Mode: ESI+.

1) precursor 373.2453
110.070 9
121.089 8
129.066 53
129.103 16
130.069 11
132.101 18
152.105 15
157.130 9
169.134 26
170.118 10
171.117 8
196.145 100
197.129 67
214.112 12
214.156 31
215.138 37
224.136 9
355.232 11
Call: Tentatively Gln-Ile-Leu, CCC(C)C(NC(=O)C(N)CCC(N)=O)C(=O)NC(CC(C)C)C(=O)O or a related isomer (C17H32N4O5, [M+H]+). Elutes at 193 s.
Peak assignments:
- 355.232 C17H31N4O4+ (loss of H2O)
- 215.138 C10H19N2O3+
- 214.156 C10H20N3O2+
- 197.129 C10H17N2O2+
- 196.145 C10H18N3O+
- 171.117 C13H15+
- 170.118 C9H16NO2+
- 169.134 C9H17N2O+
- 132.101 C6H14NO2+
- 129.103 C6H13N2O+
- 129.066 C5H9N2O2+
- 110.070 C5H8N3+

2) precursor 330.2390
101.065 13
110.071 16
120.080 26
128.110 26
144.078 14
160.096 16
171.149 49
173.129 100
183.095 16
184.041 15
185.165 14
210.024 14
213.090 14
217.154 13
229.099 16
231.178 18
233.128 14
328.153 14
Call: Composition C16H32N3O4+; not identified further. This scan alone may not settle the call. Some main peaks are unassigned, so the spectrum may be mixed. Elutes at 193 s.

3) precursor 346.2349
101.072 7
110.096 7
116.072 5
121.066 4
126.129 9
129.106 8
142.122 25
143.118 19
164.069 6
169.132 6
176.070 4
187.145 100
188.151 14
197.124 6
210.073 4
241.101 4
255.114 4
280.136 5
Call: Tentative composition C21H32NO3+. This scan alone may not settle the call. Some main peaks are unassigned, so the spectrum may be mixed. Elutes at 197 s.

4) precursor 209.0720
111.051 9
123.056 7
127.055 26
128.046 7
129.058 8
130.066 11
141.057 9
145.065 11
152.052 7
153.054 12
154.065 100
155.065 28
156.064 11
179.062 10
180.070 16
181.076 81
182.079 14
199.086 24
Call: C13H9N2O+; most likely C13H8N2O as [M+H]+. No structure assigned. Elutes at 197 s.
Peak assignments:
- 181.076 C12H9N2+ (loss of CO)
- 179.062 C12H7N2+ (loss of CH2O)
- 154.065 C11H8N+ (loss of C2HNO)
- 127.055 C10H7+ (loss of C3H2N2O)

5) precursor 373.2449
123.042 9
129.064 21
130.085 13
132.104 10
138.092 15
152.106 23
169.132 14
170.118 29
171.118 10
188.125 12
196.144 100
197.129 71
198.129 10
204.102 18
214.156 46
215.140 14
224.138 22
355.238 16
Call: C17H33N4O5+; most likely C17H32N4O5 as [M+H]+. No structure assigned. Elutes at 199 s.
Peak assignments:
- 355.238 C17H31N4O4+ (loss of H2O)
- 224.138 C11H18N3O2+
- 215.140 C10H19N2O3+
- 214.156 C10H20N3O2+
- 204.102 C12H14NO2+
- 198.129 C14H16N+
- 197.129 C10H17N2O2+
- 196.144 C10H18N3O+
- 170.118 C9H16NO2+
- 169.132 C9H17N2O+
- 152.106 C9H14NO+
- 138.092 C8H12NO+
- 132.104 C6H14NO2+
- 130.085 C6H12NO2+

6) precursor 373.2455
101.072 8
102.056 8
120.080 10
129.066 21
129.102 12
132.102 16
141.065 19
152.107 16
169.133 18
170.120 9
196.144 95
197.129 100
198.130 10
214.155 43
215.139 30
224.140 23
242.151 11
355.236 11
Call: Tentatively Gln-Ile-Leu, CCC(C)C(NC(=O)C(N)CCC(N)=O)C(=O)NC(CC(C)C)C(=O)O or a related isomer (C17H32N4O5, [M+H]+). Elutes at 205 s.
Peak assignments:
- 355.236 C17H31N4O4+ (loss of H2O)
- 242.151 C11H20N3O3+
- 224.140 C11H18N3O2+
- 215.139 C10H19N2O3+
- 214.155 C10H20N3O2+
- 197.129 C10H17N2O2+
- 196.144 C10H18N3O+
- 169.133 C9H17N2O+
- 152.107 C9H14NO+
- 141.065 C6H9N2O2+
- 132.102 C6H14NO2+
- 129.102 C6H13N2O+
- 129.066 C5H9N2O2+
- 120.080 C8H10N+
- 102.056 C4H8NO2+
- 101.072 C4H9N2O+

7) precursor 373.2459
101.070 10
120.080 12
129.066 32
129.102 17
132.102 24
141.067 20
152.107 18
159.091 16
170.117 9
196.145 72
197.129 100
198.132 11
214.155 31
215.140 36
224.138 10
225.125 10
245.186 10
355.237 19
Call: Tentatively Gln-Ile-Leu, CCC(C)C(NC(=O)C(N)CCC(N)=O)C(=O)NC(CC(C)C)C(=O)O or a related isomer (C17H32N4O5, [M+H]+). Elutes at 207 s.
Peak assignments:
- 355.237 C17H31N4O4+ (loss of H2O)
- 245.186 C12H25N2O3+
- 225.125 C11H17N2O3+
- 224.138 C11H18N3O2+
- 215.140 C10H19N2O3+
- 214.155 C10H20N3O2+
- 197.129 C10H17N2O2+
- 196.145 C10H18N3O+
- 170.117 C9H16NO2+
- 159.091 C10H11N2+
- 152.107 C9H14NO+
- 141.067 C6H9N2O2+
- 132.102 C6H14NO2+
- 129.102 C6H13N2O+
- 129.066 C5H9N2O2+
- 120.080 C8H10N+
- 101.070 C4H9N2O+

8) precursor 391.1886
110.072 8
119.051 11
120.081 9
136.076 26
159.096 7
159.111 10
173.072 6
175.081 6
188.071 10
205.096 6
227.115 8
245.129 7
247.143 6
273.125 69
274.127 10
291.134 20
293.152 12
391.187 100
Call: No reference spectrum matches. No formula scored well. Losses from the precursor: C6H10O4 to 245.129. Elutes at 209 s.

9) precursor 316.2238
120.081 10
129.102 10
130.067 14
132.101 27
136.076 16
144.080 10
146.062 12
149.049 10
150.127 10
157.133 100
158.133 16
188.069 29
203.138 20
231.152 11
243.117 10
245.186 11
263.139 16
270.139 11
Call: C15H30N3O4+; most likely C15H29N3O4 as [M+H]+. No structure assigned. This scan alone may not settle the call. Elutes at 209 s.
Candidates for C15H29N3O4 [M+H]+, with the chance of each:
- Leu-Ala-Leu, CC(C)CC(N)C(=O)NC(C)C(=O)NC(CC(C)C)C(=O)O: 0.16
- Ala-Leu-Ile, CCC(C)C(NC(=O)C(CC(C)C)NC(=O)C(C)N)C(=O)O: 0.08
- Ala-Ile-Ile, CCC(C)C(NC(=O)C(NC(=O)C(C)N)C(C)CC)C(=O)O: 0.08
- Ala-Ile-Leu, CCC(C)C(NC(=O)C(C)N)C(=O)NC(CC(C)C)C(=O)O: 0.06
- Ala-Leu-Leu, CC(C)CC(NC(=O)C(CC(C)C)NC(=O)C(C)N)C(=O)O: 0.06
- other: 0.56
Peak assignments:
- 245.186 C12H25N2O3+ (loss of C3H5NO)
- 203.138 C9H19N2O3+
- 157.133 C8H17N2O+
- 150.127 C10H16N+
- 146.062 C9H8NO+
- 144.080 C10H10N+
- 136.076 C8H10NO+
- 132.101 C6H14NO2+
- 129.102 C6H13N2O+
- 120.081 C8H10N+

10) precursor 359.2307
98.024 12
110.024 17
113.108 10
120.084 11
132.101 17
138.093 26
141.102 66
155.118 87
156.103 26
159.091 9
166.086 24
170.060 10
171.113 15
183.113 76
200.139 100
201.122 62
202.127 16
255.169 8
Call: Tentatively Asn-Ile-Leu, CCC(C)C(NC(=O)C(N)CC(N)=O)C(=O)NC(CC(C)C)C(=O)O or a related isomer (C16H30N4O5, [M+H]+). Class: Polypeptides. Elutes at 210 s.
Peak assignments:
- 201.122 C9H17N2O3+
- 200.139 C9H18N3O2+
- 183.113 C9H15N2O2+
- 171.113 C8H15N2O2+
- 170.060 C11H8NO+
- 166.086 C9H12NO2+
- 159.091 C10H11N2+
- 156.103 C8H14NO2+
- 155.118 C8H15N2O+
- 141.102 C7H13N2O+
- 132.101 C6H14NO2+
- 113.108 C6H13N2+
- 110.024 C5H4NO2+
- 98.024 C4H4NO2+

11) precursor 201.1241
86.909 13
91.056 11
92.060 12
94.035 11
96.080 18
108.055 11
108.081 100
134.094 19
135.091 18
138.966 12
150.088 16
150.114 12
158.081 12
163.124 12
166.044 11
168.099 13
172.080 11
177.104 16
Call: Tentative composition C9H17N2O3+. May be an in-source fragment. Elutes at 212 s.
Peak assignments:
- 158.081 C7H12NO3+ (loss of C2H5N)
- 135.091 C8H11N2+ (loss of CH6O3)
- 108.081 C7H10N+ (loss of C2H7NO3)
- 96.080 C6H10N+

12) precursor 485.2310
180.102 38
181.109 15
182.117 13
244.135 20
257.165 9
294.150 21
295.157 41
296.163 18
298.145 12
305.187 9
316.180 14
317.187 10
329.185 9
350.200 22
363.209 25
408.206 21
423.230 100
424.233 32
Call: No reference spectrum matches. Candidate ion formulas, none certain: C26H33N2O7+ (100% of fragment height); C23H37N2O7S+ (100% of fragment height). Elutes at 213 s.

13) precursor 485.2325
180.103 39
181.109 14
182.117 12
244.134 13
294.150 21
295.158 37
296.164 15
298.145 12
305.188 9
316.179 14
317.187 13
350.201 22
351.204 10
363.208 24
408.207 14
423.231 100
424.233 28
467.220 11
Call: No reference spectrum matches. Candidate ion formulas, none certain: C26H33N2O7+ (100% of fragment height); C23H37N2O7S+ (100% of fragment height). Losses from the precursor: H2O to 467.220. Elutes at 215 s.

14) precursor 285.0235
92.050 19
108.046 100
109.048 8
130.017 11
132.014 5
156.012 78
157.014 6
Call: [M+H]+ of C10H9ClN4O2S, probably Sulfachloropyridazine, Nc1ccc(S(=O)(=O)Nc2ccc(Cl)nn2)cc1. Class: Benzene and substituted derivatives. Elutes at 220 s.
Candidates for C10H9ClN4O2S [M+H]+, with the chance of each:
- Sulfachloropyridazine, Nc1ccc(S(=O)(=O)Nc2ccc(Cl)nn2)cc1: 0.84
- Sulfaclozine, Nc1ccc(S(=O)(=O)Nc2cncc(Cl)n2)cc1: 0.06
- other: 0.10
Peak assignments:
- 156.012 C6H6NO2S+ from *S(=O)(=O)c1ccc(N)cc1
- 130.017 C4H5ClN3+ from *Nc1ccc(Cl)nn1
- 108.046 C6H6NO+
- 92.050 C6H6N+ from *c1ccc(N)cc1

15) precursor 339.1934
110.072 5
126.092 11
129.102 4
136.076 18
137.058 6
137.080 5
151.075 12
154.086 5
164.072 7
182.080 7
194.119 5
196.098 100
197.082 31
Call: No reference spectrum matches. Candidate ion formulas, none certain: C17H27N2O5+ (94% of fragment height). Elutes at 220 s.

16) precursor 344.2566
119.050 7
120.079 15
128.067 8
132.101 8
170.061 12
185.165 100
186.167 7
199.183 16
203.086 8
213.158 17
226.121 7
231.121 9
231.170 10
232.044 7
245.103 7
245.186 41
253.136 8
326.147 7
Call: C17H34N3O4+; most likely C17H33N3O4 as [M+H]+. No structure assigned. Elutes at 223 s.
Candidates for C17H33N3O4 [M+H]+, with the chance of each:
- Val-Ile-Ile, CCC(C)C(NC(=O)C(NC(=O)C(N)C(C)C)C(C)CC)C(=O)O: 0.21
- Val-Leu-Ile, CCC(C)C(NC(=O)C(CC(C)C)NC(=O)C(N)C(C)C)C(=O)O: 0.17
- Val-Ile-Leu, CCC(C)C(NC(=O)C(N)C(C)C)C(=O)NC(CC(C)C)C(=O)O: 0.07
- other: 0.55
Peak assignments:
- 245.186 C12H25N2O3+ (loss of C5H9NO)
- 231.170 C11H23N2O3+
- 213.158 C11H21N2O2+
- 185.165 C10H21N2O+
- 170.061 C11H8NO+
- 132.101 C6H14NO2+
- 120.079 C8H10N+
- 119.050 C8H7O+

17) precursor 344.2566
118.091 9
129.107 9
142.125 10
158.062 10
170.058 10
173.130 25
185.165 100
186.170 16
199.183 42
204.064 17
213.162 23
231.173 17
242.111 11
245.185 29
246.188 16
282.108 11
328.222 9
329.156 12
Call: Tentative composition C17H34N3O4+. Elutes at 225 s.
Candidates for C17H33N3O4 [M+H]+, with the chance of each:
- Val-Ile-Ile, CCC(C)C(NC(=O)C(NC(=O)C(N)C(C)C)C(C)CC)C(=O)O: 0.25
- Val-Leu-Ile, CCC(C)C(NC(=O)C(CC(C)C)NC(=O)C(N)C(C)C)C(=O)O: 0.14
- Val-Ile-Leu, CCC(C)C(NC(=O)C(N)C(C)C)C(=O)NC(CC(C)C)C(=O)O: 0.06
- other: 0.55
Peak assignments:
- 328.222 C16H30N3O4+ (loss of CH4)
- 246.188 C16H24NO+ (loss of CH10N2O3)
- 245.185 C12H25N2O3+ (loss of C5H9NO)
- 231.173 C16H23O+
- 185.165 C10H21N2O+
- 173.130 C8H17N2O2+
- 158.062 C10H8NO+

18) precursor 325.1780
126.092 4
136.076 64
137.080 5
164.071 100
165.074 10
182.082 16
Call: Tentative composition C19H26NaO3+. This ion alone may not settle the call. Some main peaks are unassigned, so the spectrum may be mixed. Elutes at 225 s.

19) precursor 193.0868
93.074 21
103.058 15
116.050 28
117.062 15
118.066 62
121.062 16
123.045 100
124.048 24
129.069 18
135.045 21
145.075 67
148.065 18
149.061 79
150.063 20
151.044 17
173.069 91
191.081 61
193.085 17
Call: Tentative composition C11H13O3+. Some main peaks are unassigned, so the spectrum may be mixed. Elutes at 226 s.

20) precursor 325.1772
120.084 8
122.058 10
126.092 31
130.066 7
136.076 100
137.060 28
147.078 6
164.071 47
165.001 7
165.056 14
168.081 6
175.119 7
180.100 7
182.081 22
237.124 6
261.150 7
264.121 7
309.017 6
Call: Tentative composition C19H26NaO3+. This ion alone may not settle the call. Some main peaks are unassigned, so the spectrum may be mixed. Elutes at 231 s.

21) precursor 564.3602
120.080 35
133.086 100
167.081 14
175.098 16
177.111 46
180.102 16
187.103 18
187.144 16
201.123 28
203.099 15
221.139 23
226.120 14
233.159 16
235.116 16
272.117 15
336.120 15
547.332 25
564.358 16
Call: Tentative composition C24H54NO13+. Elutes at 237 s.
Peak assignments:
- 564.358 precursor
- 547.332 C24H51O13+ (loss of NH3)
- 235.116 C10H19O6+
- 221.139 C10H21O5+
- 180.102 C10H14NO2+
- 177.111 C8H17O4+
- 175.098 C8H15O4+
- 133.086 C6H13O3+

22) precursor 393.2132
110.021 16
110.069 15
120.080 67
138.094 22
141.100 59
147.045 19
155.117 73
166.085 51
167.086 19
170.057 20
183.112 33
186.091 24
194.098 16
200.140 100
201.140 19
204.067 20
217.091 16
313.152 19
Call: Tentatively Asn-Leu-Phe, CC(C)CC(NC(=O)C(N)CC(N)=O)C(=O)NC(Cc1ccccc1)C(=O)O or a related isomer (C19H28N4O5, [M+H]+). Class: Polypeptides. This scan alone may not settle the call. Elutes at 239 s.
Peak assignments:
- 217.091 C7H13N4O4+
- 204.067 C11H10NO3+
- 201.140 C13H17N2+
- 200.140 C9H18N3O2+
- 194.098 C14H12N+
- 186.091 C12H12NO+
- 183.112 C9H15N2O2+
- 170.057 C6H8N3O3+
- 155.117 C8H15N2O+
- 147.045 C9H7O2+
- 120.080 C8H10N+

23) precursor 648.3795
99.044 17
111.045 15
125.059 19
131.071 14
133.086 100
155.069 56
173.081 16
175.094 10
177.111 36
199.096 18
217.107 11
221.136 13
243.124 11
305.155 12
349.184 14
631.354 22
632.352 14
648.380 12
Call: C28H58NO15+; most likely C28H54O15 as [M+NH4]+. No structure assigned. Elutes at 242 s.
Peak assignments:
- 648.380 precursor
- 632.352 C27H54NO15+ (loss of CH4)
- 631.354 C28H55O15+ (loss of NH3)
- 305.155 C21H21O2+
- 243.124 C12H19O5+
- 217.107 C10H17O5+
- 199.096 C10H15O4+
- 177.111 C8H17O4+
- 173.081 C8H13O4+
- 155.069 C8H11O3+
- 133.086 C6H13O3+
- 131.071 C6H11O3+
- 125.059 C7H9O2+
- 111.045 C6H7O2+
- 99.044 C5H7O2+

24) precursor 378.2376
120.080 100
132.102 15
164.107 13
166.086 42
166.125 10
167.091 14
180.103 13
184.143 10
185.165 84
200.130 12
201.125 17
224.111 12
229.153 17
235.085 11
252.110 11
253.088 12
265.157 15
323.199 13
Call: C20H32N3O4+; most likely C20H31N3O4 as [M+H]+. No structure assigned. This scan alone may not settle the call. Elutes at 243 s.
Candidates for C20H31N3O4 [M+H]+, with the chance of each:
- Val-Phe-Ile, CCC(C)C(NC(=O)C(Cc1ccccc1)NC(=O)C(N)C(C)C)C(=O)O: 0.07
- Phe-Val-Ile, CCC(C)C(NC(=O)C(NC(=O)C(N)Cc1ccccc1)C(C)C)C(=O)O: 0.03
- Val-Phe-Leu, CC(C)CC(NC(=O)C(Cc1ccccc1)NC(=O)C(N)C(C)C)C(=O)O: 0.03
- other: 0.87
Peak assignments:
- 229.153 C11H21N2O3+
- 200.130 C10H18NO3+
- 185.165 C10H21N2O+
- 184.143 C9H18N3O+
- 180.103 C10H14NO2+
- 166.086 C9H12NO2+
- 164.107 C10H14NO+
- 132.102 C6H14NO2+
- 120.080 C8H10N+

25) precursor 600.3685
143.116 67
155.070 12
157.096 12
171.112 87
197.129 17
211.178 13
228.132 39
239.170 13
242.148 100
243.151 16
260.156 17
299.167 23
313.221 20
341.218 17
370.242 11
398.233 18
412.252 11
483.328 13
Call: C27H50N7O8+; most likely C27H49N7O8 as [M+H]+. No structure assigned. Elutes at 245 s.
Peak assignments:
- 483.328 C23H43N6O5+
- 239.170 C8H23N4O4+
- 228.132 C5H18N5O5+
- 197.129 C10H17N2O2+
- 171.112 C8H15N2O2+
- 157.096 C7H13N2O2+
- 155.070 C8H11O3+

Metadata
The study covers: Homo sapiens, Rattus norvegicus
Instrument: maXis
Preparation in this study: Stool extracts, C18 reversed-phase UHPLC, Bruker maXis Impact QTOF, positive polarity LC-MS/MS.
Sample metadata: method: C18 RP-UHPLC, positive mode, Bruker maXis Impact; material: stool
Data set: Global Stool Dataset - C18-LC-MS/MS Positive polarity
